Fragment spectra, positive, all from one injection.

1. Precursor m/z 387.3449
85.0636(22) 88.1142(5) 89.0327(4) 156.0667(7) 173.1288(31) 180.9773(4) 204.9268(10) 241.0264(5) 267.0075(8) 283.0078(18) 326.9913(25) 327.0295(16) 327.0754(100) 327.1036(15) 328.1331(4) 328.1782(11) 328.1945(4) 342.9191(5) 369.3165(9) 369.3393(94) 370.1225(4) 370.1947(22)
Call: Tentative composition C23H47O4+. A better scan would help confirm this. It comes off at 4.1 min.

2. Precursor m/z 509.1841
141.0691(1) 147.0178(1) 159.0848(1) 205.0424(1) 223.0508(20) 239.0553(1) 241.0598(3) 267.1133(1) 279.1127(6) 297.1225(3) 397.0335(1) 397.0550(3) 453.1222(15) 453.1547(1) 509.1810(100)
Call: Reads as metal adduct ion. Estimated probability 0.66. It comes off at 4.8 min.

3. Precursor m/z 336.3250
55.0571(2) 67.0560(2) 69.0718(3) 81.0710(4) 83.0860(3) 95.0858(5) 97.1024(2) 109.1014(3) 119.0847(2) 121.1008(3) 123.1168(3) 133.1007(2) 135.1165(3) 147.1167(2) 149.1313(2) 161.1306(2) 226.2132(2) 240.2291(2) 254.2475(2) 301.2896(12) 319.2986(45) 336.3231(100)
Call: Formula candidates: C22H42NO+ 0.85. If right, neutral C22H41NO, [M+H]+. Under C22H42NO+: peaks explained: 319.2986 C22H39O+, 301.2896 C22H37+, 254.2475 C16H32NO+, 149.1313 C11H17+, 135.1165 C10H15+, 133.1007 C10H13+, 123.1168 C9H15+, 121.1008 C9H13+, 109.1014 C8H13+, 95.0858 C7H11+, 83.0860 C6H11+. Mass differences fit NH3 to 319.2986. It comes off at 3.8 min.

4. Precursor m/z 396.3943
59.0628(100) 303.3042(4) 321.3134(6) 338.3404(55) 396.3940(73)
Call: Tentative composition C24H50N3O+. This ion alone may not settle the call. It comes off at 4.5 min.

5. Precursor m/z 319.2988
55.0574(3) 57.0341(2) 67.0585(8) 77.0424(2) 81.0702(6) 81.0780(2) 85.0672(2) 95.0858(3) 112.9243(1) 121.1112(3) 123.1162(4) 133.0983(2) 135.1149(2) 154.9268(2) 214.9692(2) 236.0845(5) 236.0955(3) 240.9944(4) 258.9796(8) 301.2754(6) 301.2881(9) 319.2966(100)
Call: Mass differences fit H2O to 301.2881. Small ions: 123.1162 C9H15+, 95.0858 C7H11+, 81.0702 C6H9+, 57.0341 C3H5O+. It comes off at 3.9 min.

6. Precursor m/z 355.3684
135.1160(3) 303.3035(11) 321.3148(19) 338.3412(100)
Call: Tentative composition C22H47N2O+. Estimated probability 0.81. It comes off at 4.5 min.
Peak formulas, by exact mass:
- m/z 338.3412 C22H44NO+

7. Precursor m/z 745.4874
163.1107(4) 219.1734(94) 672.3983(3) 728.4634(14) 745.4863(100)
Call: [M+NH4]+ of C44H61N3O6; best candidate, uncertain: CC(C)(C)c1cc(Cn2c(=O)n(Cc3cc(C(C)(C)C)c(O)c(C(C)(C)C)c3)c(=O)n(Cc3cc(C(C)(C)C)c(O)c(C(C)(C)C)c3)c2=O)ccc1O. Class: Benzene and substituted derivatives. Estimated probability 0.67. It comes off at 4.3 min.
Peak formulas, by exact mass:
- m/z 745.4863 precursor
- m/z 728.4634 C44H62N3O6+
- m/z 219.1734 C15H23O+
- m/z 163.1107 C11H15O+
Structure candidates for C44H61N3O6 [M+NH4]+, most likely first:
- 0.67 CC(C)(C)c1cc(Cn2c(=O)n(Cc3cc(C(C)(C)C)c(O)c(C(C)(C)C)c3)c(=O)n(Cc3cc(C(C)(C)C)c(O)c(C(C)(C)C)c3)c2=O)ccc1O
- 0.33 something else

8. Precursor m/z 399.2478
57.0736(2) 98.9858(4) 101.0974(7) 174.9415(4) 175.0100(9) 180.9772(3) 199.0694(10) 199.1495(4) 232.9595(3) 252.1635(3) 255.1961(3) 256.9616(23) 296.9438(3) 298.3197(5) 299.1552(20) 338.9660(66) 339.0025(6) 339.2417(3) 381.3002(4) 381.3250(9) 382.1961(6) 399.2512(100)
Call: Tentative composition C18H40O7P+. It comes off at 3.7 min.

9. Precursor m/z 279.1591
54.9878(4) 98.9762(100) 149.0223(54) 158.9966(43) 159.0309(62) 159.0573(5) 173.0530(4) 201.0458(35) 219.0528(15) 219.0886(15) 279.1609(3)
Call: Likely calcium adduct ion: CaC10H27N2O4+. Estimated probability 0.73. It comes off at 4.9 min.

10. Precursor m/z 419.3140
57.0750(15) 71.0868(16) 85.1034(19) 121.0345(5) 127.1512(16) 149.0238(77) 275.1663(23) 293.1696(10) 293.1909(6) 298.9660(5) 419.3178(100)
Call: Tentative composition C26H43O4+. This ion alone may not settle the call. It comes off at 4.8 min.

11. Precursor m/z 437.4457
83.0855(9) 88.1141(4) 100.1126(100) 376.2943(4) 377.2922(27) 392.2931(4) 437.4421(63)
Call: Formula candidates: C28H57N2O+ 0.42. Small ions: 100.1126 C6H14N+, 83.0855 C6H11+. It comes off at 4.5 min.

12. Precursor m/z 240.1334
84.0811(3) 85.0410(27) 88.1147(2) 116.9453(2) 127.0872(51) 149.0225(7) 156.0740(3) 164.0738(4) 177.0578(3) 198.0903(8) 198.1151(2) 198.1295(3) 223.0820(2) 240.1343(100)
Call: Small ions: 127.0872 C6H11N2O+, 84.0811 C5H10N+. It comes off at 5.0 min.

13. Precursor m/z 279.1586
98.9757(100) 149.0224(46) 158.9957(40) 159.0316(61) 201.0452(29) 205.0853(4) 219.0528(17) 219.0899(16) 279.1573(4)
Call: Likely calcium adduct ion: CaC10H27N2O4+. Estimated probability 0.73. It comes off at 4.0 min.

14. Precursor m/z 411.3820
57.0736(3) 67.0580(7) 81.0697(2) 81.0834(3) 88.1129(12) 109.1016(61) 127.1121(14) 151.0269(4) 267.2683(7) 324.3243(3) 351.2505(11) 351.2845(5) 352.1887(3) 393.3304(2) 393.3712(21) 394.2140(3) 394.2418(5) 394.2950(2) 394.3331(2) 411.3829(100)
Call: Mass differences fit H2O to 393.3712. Small ions: 127.1121 C8H15O+, 109.1016 C8H13+. It comes off at 4.7 min.

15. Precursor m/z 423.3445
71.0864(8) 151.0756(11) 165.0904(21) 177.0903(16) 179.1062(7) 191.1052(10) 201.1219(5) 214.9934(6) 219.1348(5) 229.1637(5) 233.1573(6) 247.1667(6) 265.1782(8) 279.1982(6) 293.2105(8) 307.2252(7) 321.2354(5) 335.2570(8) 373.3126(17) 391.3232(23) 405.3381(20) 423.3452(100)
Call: Unknown. It comes off at 5.0 min.

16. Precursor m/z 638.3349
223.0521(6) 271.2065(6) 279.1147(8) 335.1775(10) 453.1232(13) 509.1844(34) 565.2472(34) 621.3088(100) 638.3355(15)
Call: Tentative composition C33H54NO7P2+. Estimated probability 0.59. It comes off at 4.7 min.
Peak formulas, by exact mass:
- m/z 638.3355 precursor
- m/z 621.3088 C33H51O7P2+
- m/z 565.2472 C29H43O7P2+
- m/z 509.1844 C25H35O7P2+
- m/z 453.1232 C21H27O7P2+
- m/z 279.1147 C15H20O3P+
- m/z 271.2065 C19H27O+
- m/z 223.0521 C11H12O3P+
Structure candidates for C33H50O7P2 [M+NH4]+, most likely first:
- 0.39 CC(C)(C)c1ccc(OP2OCC3(CO2)COP(=O)(Oc2ccc(C(C)(C)C)cc2C(C)(C)C)OC3)c(C(C)(C)C)c1
- 0.61 something else

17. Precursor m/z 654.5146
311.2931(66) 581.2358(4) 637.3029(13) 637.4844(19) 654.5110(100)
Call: Tentatively CCCCCCCCCCCCCCCCCC(=O)OCCOCCOCCOCCOCCOCCOCCOCCO or a related isomer (C34H68O10, [M+NH4]+). Class: Fatty Acyls. Estimated probability 0.70. It comes off at 3.7 min.
Peak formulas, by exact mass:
- m/z 654.5110 precursor
- m/z 637.4844 C34H69O10+
- m/z 311.2931 C20H39O2+
Structure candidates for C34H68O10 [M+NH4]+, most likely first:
- 0.70 CCCCCCCCCCCCCCCCCC(=O)OCCOCCOCCOCCOCCOCCOCCOCCO
- 0.05 CC(C)CCCCCCCCCCCCCCC(=O)OCCOCCOCCOCCOCCOCCOCCOCCO
- 0.25 something else

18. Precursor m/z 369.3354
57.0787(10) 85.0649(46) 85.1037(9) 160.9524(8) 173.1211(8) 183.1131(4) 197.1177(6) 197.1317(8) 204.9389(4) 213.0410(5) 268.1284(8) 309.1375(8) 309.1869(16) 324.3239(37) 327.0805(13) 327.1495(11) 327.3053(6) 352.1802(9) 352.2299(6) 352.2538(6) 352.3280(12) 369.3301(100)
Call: Tentative composition C23H45O3+. It comes off at 4.1 min.

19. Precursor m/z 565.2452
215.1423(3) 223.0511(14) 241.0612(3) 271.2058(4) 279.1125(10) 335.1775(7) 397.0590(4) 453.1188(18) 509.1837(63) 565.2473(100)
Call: Tentative composition C29H43O7P2+. Estimated probability 0.58. It comes off at 4.8 min.
Peak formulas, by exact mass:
- m/z 565.2473 precursor
- m/z 509.1837 C25H35O7P2+
- m/z 397.0590 C17H19O7P2+
- m/z 271.2058 C19H27O+
- m/z 241.0612 C11H14O4P+
- m/z 223.0511 C11H12O3P+
- m/z 215.1423 C15H19O+

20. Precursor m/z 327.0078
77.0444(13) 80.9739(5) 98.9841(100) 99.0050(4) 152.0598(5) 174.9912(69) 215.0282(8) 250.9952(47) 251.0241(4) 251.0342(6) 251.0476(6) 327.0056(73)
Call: Tentative composition C9H19Cl3O4P+. This spectrum alone may not be enough to confirm it. It comes off at 4.9 min.

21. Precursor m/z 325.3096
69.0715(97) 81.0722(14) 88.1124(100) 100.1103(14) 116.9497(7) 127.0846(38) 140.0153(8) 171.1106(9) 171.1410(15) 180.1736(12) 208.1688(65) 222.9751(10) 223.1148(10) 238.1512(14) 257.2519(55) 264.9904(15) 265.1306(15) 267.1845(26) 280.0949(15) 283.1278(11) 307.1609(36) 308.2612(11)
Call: Small ions: 88.1124 C5H14N+. It comes off at 4.2 min.

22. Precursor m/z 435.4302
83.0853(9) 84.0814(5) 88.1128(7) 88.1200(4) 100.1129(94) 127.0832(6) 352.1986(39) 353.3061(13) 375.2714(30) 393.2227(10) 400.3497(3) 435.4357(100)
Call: Small ions: 88.1128 C5H14N+, 84.0814 C5H10N+, 83.0853 C6H11+. It comes off at 3.9 min.

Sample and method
Sample origin: Homo sapiens
Sample metadata: material: plasma
Study: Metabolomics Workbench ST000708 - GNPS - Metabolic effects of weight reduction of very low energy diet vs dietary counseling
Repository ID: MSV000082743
